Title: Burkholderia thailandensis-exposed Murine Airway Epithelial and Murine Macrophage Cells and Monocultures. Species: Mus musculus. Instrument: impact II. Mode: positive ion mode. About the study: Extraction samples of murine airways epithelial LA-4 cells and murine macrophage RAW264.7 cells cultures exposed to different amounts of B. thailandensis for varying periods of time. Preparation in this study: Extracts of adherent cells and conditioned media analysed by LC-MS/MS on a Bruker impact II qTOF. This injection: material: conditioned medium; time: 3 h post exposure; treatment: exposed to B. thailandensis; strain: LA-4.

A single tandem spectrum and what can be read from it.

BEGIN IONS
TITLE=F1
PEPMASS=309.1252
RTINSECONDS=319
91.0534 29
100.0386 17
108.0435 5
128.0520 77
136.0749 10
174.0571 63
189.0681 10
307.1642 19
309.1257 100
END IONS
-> Tentatively benzylpenilloic acid, CC1(C)SC(CNC(=O)Cc2ccccc2)NC1C(=O)O (C15H20N2O3S, [M+H]+). Likely class: Carboxylic acids and derivatives.
Peak assignments: 91.0534 = C7H7+ | 100.0386 = C4H6NO2+ | 108.0435 = C6H6NO+ | 128.0520 = C6H10NS+ | 136.0749 = C8H10NO+ | 174.0571 = C7H12NO2S+ | 189.0681 = C7H13N2O2S+ | 309.1257 = precursor
Possible structures for C15H20N2O3S [M+H]+ (probability): benzylpenilloic acid, CC1(C)SC(CNC(=O)Cc2ccccc2)NC1C(=O)O (0.68) | CC(=O)N(CC1NC(C(=O)O)C(C)(C)S1)c1ccccc1 (0.04) | not listed (0.28)
